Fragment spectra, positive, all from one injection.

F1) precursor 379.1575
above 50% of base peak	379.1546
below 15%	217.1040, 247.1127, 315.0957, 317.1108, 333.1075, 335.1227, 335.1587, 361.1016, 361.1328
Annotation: Ion formula probably C14H28NaO10+. Observed at 0.6 min.

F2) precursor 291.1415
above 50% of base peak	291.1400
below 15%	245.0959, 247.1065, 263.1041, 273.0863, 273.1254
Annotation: Ion formula probably C11H24NaO7+. This ion alone may not settle the call. Observed at 1.4 min.

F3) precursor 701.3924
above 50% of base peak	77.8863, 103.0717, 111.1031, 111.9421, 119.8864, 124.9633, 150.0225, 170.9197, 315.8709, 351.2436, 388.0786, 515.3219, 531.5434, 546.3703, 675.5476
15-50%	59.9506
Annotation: Ion formula C30H62NaO16+; adduct and structure open. This ion alone may not settle the call. Much of the strong signal is not assigned to this ion. Observed at 4.4 min.

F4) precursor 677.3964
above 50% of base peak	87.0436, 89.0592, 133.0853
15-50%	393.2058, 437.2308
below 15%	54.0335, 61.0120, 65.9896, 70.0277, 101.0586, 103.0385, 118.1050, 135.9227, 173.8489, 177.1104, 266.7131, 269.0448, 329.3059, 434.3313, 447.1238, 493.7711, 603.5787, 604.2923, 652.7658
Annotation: Likely formula C30H60O16 ([M+H]+, ion C30H61O16+). Observed at 5.0 min.
Peak assignments: 87.0436: C4H7O2+ | 89.0592: C4H9O2+ | 101.0586: C5H9O2+ | 103.0385: C4H7O3+ | 177.1104: C8H17O4+
Chance of each structure for C30H60O16 [M+H]+: CC(=O)OCCOCCOCCOCCOCCOCCOCCOCCOCCOCCOCCOCCOCCOCCO (in silico) 0.14 | COC(=O)CCOCCOCCOCCOCCOCCOCCOCCOCCOCCOCCOCCOCCOCCO (in silico) 0.03 | OCCOCCOCCOCCOCCOCCOC=COCCOCCOCCOCCOCCOCCOCCOCCO (in silico) 0.03 | none of these 0.80

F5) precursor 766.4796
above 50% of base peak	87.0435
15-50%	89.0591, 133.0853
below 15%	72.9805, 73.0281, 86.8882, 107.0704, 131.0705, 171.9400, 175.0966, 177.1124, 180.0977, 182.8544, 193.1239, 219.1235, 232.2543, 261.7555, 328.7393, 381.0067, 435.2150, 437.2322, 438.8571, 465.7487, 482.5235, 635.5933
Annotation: Likely formula C34H68O17 ([M+NH4]+, ion C34H72NO17+). Observed at 5.1 min.
Peak assignments: 87.0435: C4H7O2+ | 89.0591: C4H9O2+ | 107.0704: C4H11O3+ | 131.0705: C6H11O3+ | 175.0966: C8H15O4+

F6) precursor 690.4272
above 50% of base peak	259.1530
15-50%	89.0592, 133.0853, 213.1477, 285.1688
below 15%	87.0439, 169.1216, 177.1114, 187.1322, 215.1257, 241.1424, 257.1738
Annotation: Likely formula C31H60O15 ([M+NH4]+, ion C31H64NO15+). This scan alone may not settle the call. Observed at 6.1 min.
Peak assignments: 89.0592: C4H9O2+ | 187.1322: C10H19O3+ | 213.1477: C12H21O3+ | 215.1257: C11H19O4+ | 241.1424: C13H21O4+ | 259.1530: C13H23O5+ | 285.1688: C15H25O5+
Chance of each structure for C31H60O15 [M+NH4]+: O=C(O)CCCCCCCC(=O)OCCOCCOCCOCCOCCOCCOCCOCCOCCOCCOCCO (in silico) 0.16 | none of these 0.84

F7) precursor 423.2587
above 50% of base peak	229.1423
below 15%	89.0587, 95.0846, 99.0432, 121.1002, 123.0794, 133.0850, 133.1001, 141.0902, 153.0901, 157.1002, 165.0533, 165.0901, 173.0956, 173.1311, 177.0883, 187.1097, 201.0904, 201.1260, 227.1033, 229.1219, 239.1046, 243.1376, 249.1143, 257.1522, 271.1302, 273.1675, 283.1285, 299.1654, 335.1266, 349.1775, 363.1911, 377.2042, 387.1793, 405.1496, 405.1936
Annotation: Ion formula probably C20H39O9+. Observed at 6.2 min.
Peak assignments: 89.0587: C4H9O2+ | 95.0846: C7H11+ | 99.0432: C5H7O2+ | 121.1002: C9H13+ | 123.0794: C8H11O+ | 141.0902: C8H13O2+ | 153.0901: C9H13O2+ | 157.1002: C12H13+ | 165.0533: C9H9O3+ | 165.0901: C10H13O2+ | 173.0956: C12H13O+ | 173.1311: C13H17+ | 201.0904: C13H13O2+ | 201.1260: C14H17O+ | 229.1219: C15H17O2+ | 229.1423: C12H21O4+ | 273.1675: C14H25O5+

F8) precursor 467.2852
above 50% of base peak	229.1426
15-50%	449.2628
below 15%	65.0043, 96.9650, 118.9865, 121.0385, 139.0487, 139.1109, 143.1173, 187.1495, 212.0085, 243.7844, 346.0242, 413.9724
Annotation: Likely formula C22H42O10 ([M+H]+, ion C22H43O10+). This scan alone may not settle the call. Observed at 6.3 min.
Peak assignments: 139.1109: C9H15O+ | 229.1426: C12H21O4+
Chance of each structure for C22H42O10 [M+H]+: bis[2-[2-(2-hydroxyethoxy)ethoxy]ethyl] decanedioate, O=C(CCCCCCCCC(=O)OCCOCCOCCO)OCCOCCOCCO 0.19 | O=C(O)CCCCCCCCC(=O)OCCOCCOCCOCCOCCOCCO (in silico) 0.09 | none of these 0.72

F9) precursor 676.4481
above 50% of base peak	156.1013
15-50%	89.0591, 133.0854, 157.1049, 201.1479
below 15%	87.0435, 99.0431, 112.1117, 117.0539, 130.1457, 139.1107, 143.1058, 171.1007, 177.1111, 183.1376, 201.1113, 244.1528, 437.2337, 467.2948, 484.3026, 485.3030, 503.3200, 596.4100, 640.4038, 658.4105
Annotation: By mass alone: 156.1013 C8H14NO2+, 117.0539 C5H9O3+, 89.0591 C4H9O2+, 87.0435 C4H7O2+. No formula scored well. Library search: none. Observed at 6.3 min.

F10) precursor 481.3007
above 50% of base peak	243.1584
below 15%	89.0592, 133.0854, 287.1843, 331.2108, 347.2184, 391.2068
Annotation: Ion formula probably C23H45O10+. This ion alone may not settle the call. Observed at 6.8 min.
Peak assignments: 89.0592: C4H9O2+ | 243.1584: C13H23O4+ | 287.1843: C15H27O5+ | 331.2108: C17H31O6+ | 347.2184: C21H31O4+

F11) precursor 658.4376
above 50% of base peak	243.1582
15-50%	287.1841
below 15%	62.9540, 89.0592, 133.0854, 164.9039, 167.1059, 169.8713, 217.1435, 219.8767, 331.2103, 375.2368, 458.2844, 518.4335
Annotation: By mass alone: 89.0592 C4H9O2+. No formula scored well. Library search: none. Observed at 7.0 min.

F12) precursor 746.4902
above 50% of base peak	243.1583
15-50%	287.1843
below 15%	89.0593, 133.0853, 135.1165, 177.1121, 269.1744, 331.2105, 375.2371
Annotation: Formula candidates: C35H72NO15+ (71% of fragment height). The first would be C35H68O15 as [M+NH4]+. Under C35H72NO15+: peaks explained: 331.2105 C17H31O6+, 287.1843 C15H27O5+, 269.1744 C15H25O4+, 243.1583 C13H23O4+, 89.0593 C4H9O2+. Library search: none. Observed at 7.1 min.

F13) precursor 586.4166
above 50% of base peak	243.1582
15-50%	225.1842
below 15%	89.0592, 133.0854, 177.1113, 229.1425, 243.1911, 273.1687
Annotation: Likely formula C28H56O11 ([M+NH4]+, ion C28H60NO11+). This scan alone may not settle the call. Observed at 7.7 min.
Peak assignments: 89.0592: C4H9O2+ | 225.1842: C14H25O2+ | 229.1425: C12H21O4+ | 243.1582: C13H23O4+

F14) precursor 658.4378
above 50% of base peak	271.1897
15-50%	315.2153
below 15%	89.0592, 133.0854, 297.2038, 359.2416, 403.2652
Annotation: Formula candidates: C31H64NO13+ (95% of fragment height). The first would be C31H60O13 as [M+NH4]+. Under C31H64NO13+: assigned ions: 359.2416 C19H35O6+, 315.2153 C17H31O5+, 271.1897 C15H27O4+, 89.0592 C4H9O2+. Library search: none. Observed at 8.0 min.

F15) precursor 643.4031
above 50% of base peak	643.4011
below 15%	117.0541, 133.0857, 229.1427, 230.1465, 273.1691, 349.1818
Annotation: By mass alone: 117.0541 C5H9O3+. No formula scored well. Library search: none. Observed at 8.0 min.

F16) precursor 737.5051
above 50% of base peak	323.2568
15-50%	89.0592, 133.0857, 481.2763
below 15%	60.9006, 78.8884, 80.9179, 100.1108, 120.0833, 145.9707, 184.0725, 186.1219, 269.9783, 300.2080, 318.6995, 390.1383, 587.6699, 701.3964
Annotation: By mass alone: 89.0592 C4H9O2+. No formula scored well. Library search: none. Observed at 8.4 min.

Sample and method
Source given for the study: environmental samples
Mass spectrometer: LTQ Orbitrap Elite
This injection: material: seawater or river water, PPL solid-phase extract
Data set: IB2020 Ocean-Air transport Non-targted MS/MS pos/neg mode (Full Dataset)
